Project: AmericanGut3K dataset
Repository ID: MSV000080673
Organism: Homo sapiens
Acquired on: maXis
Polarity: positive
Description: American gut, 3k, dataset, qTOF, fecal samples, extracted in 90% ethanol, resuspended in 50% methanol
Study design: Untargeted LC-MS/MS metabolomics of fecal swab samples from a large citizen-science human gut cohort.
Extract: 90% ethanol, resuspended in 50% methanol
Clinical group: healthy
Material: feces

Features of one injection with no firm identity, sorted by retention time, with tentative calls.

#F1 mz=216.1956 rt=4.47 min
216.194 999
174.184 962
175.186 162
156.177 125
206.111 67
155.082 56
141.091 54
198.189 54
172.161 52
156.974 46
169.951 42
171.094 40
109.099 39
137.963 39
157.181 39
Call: C12H26NO2+; most likely C12H25NO2 as [M+H]+. No structure assigned. This scan alone may not settle the call. Confidence 0.91.
Chance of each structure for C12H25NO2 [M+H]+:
CC(=O)NCCCCCCCCCCO (in silico): 0.09
CCCCCCCCN(CCO)C(C)=O (in silico): 0.05
not listed: 0.86
Annotated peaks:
216.194 C12H26NO2+ (precursor)
174.184 C10H24NO+ (C2H2O lost)

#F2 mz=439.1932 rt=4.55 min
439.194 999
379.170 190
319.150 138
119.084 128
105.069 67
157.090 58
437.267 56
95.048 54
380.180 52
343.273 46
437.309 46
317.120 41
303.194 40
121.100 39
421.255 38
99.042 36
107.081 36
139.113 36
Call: Tentative composition C20H32NaO9+. This scan alone may not settle the call.

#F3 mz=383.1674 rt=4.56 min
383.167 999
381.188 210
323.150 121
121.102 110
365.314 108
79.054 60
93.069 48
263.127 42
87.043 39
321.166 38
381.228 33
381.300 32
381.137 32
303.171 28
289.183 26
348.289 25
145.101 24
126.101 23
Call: Tentative composition C17H28NaO8+. This scan alone may not settle the call.

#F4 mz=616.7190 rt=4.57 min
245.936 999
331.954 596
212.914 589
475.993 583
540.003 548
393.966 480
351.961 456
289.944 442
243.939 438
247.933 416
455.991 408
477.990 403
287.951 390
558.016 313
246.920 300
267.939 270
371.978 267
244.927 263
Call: Likely inorganic or metal-containing ion. This scan alone may not settle the call. Confidence 0.73.

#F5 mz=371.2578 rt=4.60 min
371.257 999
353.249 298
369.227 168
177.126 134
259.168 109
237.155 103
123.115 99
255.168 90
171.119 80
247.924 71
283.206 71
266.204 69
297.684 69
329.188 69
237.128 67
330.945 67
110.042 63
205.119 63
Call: Tentative composition C24H35O3+.

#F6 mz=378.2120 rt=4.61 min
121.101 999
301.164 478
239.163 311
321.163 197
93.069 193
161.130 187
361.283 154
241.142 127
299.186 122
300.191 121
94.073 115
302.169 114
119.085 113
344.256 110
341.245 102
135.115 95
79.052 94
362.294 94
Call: Tentative composition C17H32NO8+. This scan alone may not settle the call. Confidence 0.82.
Annotated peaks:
301.164 C15H25O6+ (C2H7NO2 lost)
299.186 C16H27O5+ (CH5NO3 lost)
239.163 C14H23O3+ (C3H9NO5 lost)
121.101 C9H13+
119.085 C9H11+
93.069 C7H9+

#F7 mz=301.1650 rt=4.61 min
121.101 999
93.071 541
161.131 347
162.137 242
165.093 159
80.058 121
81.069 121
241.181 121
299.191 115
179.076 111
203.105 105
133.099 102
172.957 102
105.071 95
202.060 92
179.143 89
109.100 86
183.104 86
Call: Tentative composition C15H25O6+. This scan alone may not settle the call.

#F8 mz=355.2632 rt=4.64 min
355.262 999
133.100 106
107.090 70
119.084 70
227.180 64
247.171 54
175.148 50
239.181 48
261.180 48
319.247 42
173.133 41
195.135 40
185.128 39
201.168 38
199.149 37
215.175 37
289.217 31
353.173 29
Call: Tentative composition C24H35O2+.
